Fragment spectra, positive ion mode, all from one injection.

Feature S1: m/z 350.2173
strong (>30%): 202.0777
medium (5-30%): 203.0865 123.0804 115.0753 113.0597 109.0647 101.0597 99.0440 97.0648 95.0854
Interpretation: C16H32NO7+; most likely C16H28O7 as [M+NH4]+. No structure assigned. (p = 0.92). RT 4.8 min.
Annotated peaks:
- m/z 95.0854 C7H11+
- m/z 97.0648 C6H9O+
- m/z 99.0440 C5H7O2+
- m/z 101.0597 C5H9O2+
- m/z 109.0647 C7H9O+
- m/z 113.0597 C6H9O2+
- m/z 115.0753 C6H11O2+

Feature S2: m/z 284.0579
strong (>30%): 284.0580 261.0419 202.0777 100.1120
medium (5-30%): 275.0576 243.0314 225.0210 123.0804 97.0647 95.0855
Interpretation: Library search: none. No confident formula. Small ions: 97.0647 C6H9O+, 95.0855 C7H11+. RT 4.9 min.

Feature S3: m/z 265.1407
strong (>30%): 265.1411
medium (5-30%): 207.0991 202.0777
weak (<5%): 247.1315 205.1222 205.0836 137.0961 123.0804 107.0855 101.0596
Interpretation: C13H22NaO4+; most likely C13H22O4 as [M+Na]+. No structure assigned. A better scan would help confirm this. (p = 0.78). RT 4.9 min.
Annotated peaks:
- m/z 101.0596 C5H9O2+
- m/z 107.0855 C8H11+
- m/z 205.0836 C10H14NaO3+ loss of C3H8O
- m/z 205.1222 C13H17O2+ loss of H5NaO2
- m/z 207.0991 C10H16NaO3+ loss of C3H6O
- m/z 265.1411 C13H22NaO4+ precursor

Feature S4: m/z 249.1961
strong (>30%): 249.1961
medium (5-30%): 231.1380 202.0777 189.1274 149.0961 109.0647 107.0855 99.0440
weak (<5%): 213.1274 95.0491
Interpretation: Tentative composition C15H25N2O+. (p = 0.53). RT 5.0 min.
Annotated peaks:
- m/z 95.0491 C6H7O+
- m/z 107.0855 C8H11+
- m/z 109.0647 C7H9O+
- m/z 149.0961 C10H13O+
- m/z 189.1274 C13H17O+ loss of C2H8N2
- m/z 249.1961 C15H25N2O+ precursor

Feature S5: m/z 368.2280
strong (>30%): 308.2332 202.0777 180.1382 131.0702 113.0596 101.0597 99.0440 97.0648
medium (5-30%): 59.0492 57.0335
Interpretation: Tentative composition C16H34NO8+. (p = 0.82). RT 4.9 min.
Annotated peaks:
- m/z 57.0335 C3H5O+
- m/z 59.0492 C3H7O+
- m/z 97.0648 C6H9O+
- m/z 99.0440 C5H7O2+
- m/z 101.0597 C5H9O2+
- m/z 113.0596 C6H9O2+
- m/z 131.0702 C6H11O3+
- m/z 180.1382 C11H18NO+

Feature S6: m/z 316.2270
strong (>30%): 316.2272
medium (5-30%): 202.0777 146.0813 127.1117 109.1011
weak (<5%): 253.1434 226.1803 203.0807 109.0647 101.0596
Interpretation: Tentative composition C20H30NO2+. (p = 0.88). RT 5.0 min.
Annotated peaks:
- m/z 101.0596 C5H9O2+
- m/z 109.0647 C7H9O+
- m/z 109.1011 C8H13+
- m/z 127.1117 C8H15O+
- m/z 226.1803 C13H24NO2+ loss of C7H6
- m/z 316.2272 C20H30NO2+ precursor

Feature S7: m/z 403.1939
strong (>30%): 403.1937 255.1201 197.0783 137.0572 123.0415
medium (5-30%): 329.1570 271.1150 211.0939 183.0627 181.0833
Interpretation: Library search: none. No confident formula. RT 5.0 min.

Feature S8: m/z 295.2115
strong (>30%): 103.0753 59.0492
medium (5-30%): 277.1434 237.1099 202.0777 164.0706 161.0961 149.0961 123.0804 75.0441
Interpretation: Tentative composition C14H31O6+. (p = 0.65). RT 4.8 min.
Annotated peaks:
- m/z 59.0492 C3H7O+
- m/z 75.0441 C3H7O2+
- m/z 103.0753 C5H11O2+
- m/z 149.0961 C10H13O+
- m/z 161.0961 C11H13O+

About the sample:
Source given for the study: environmental samples
Extract: PPL solid-phase extraction
Material: algae extract
Method: laboratory 19
Data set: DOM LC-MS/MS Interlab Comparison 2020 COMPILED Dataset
